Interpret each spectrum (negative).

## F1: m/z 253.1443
56.4701 22
158.6652 23
209.1548 100 C13H21O2- loss of CO2
237.7778 22
Identity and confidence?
C14H21O4-; most likely C14H22O4 as [M-H]-. No structure assigned. A better scan would help confirm this. The spectrum may be mixed. tR 6.2 min. Collision energy 30.
Candidates for C14H22O4 [M-H]-, with the chance of each: C=C1C(=O)OC(CCCCCCCC)C1C(=O)O: 0.25; not listed: 0.75

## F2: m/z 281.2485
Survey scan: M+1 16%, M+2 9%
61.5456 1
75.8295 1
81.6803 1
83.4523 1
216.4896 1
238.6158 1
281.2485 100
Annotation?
Ion formula C18H33O2-; adduct and structure open. May be an in-source fragment. tR 6.2 min. Collision energy 30.

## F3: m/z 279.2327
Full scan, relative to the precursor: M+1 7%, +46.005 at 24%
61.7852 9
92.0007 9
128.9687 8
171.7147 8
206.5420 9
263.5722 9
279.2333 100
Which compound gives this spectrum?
Ion formula C18H31O2-; adduct and structure open. May be an in-source fragment. tR 6.2 min. Collision energy 30.

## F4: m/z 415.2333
59.0137 100 C2H3O2-
61.8837 18
87.0088 45 C3H3O3-
105.7630 22
115.7419 22
143.0718 30 C7H11O3-
What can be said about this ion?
Ion formula C21H35O8-; adduct and structure open. The spectrum may be mixed. tR 6.2 min. Collision energy 30.

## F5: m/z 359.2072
57.0346 20 C3H5O-
59.0138 100 C2H3O2-
94.0054 11
109.0471 14
159.8748 13
214.9071 12
Which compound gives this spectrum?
Best ion formula, uncertain: C18H31O7-. A better scan would help confirm this. The spectrum may be mixed. tR 6.2 min. Collision energy 30.

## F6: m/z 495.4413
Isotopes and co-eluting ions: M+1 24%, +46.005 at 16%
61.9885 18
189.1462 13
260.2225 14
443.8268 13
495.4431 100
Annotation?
Best ion formula, uncertain: C31H59O4-. A better scan would help confirm this. tR 6.2 min. Collision energy 30.

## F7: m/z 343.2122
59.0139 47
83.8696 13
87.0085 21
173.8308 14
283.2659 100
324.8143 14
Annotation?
Best ion formula, uncertain: C18H31O6-. A better scan would help confirm this. Some main peaks are unassigned, so the spectrum may be mixed. The spectrum may be mixed. tR 6.2 min. Collision energy 30.

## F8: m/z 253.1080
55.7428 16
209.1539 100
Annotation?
Best ion formula, uncertain: C13H17O5-. This ion alone may not settle the call. The spectrum may be mixed. tR 6.2 min. Collision energy 30.

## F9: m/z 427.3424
59.0139 25 C2H3O2-
75.0085 100 C2H3O3-
78.9152 13
121.0294 27 C7H5O2-
324.4012 11
344.4138 13
351.3287 42
427.3409 14 C25H47O5- (precursor)
Best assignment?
Best ion formula, uncertain: C25H47O5-. This ion alone may not settle the call. The spectrum may be mixed. tR 6.2 min. Collision energy 30.

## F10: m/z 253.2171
74.3979 11
114.6035 15
118.4229 13
147.7104 13
209.1546 88 C13H21O2- loss of C3H8
253.2174 100 C16H29O2- (precursor)
Which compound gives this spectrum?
A weak lead: FA 16:1, C16H30O2, [M-H]-. A better scan would help confirm this. The spectrum may be mixed. tR 6.2 min. Collision energy 30.

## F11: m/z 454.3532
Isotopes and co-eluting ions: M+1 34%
59.0139 100 C2H3O2-
61.9883 30
254.8083 12
257.3100 10
423.1613 15
What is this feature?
Best ion formula, uncertain: C26H48NO5-. A better scan would help confirm this. tR 6.2 min. Collision energy 30.

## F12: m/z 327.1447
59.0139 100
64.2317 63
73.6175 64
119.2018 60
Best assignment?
Best ion formula, uncertain: C16H23O7-. A better scan would help confirm this. The spectrum may be mixed. tR 6.2 min. Collision energy 30.

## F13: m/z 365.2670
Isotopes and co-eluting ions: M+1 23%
59.0138 8 C2H3O2-
283.2641 100 C18H35O2- loss of C2H3NaO2
365.2670 17 C20H38NaO4- (precursor)
What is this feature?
Best ion formula, uncertain: C20H38NaO4-. This ion alone may not settle the call. tR 6.2 min. Collision energy 30.

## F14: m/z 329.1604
59.0138 100 C2H3O2-
87.0089 25 C3H3O3-
143.0711 38 C7H11O3- loss of C9H14O4
164.1160 18
283.2655 40
311.2249 23
329.1612 92 C16H25O7- (precursor)
Annotation?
Best ion formula, uncertain: C16H25O7-. A better scan would help confirm this. The spectrum may be mixed. tR 6.2 min. Collision energy 30.

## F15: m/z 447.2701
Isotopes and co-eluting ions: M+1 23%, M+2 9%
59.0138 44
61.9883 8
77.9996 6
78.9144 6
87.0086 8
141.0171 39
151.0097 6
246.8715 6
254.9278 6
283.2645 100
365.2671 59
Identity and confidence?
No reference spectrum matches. Formula: undetermined. tR 6.2 min. Collision energy 30.

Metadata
Instrument: Thermo Orbitrap ID-X Tribrid
Sample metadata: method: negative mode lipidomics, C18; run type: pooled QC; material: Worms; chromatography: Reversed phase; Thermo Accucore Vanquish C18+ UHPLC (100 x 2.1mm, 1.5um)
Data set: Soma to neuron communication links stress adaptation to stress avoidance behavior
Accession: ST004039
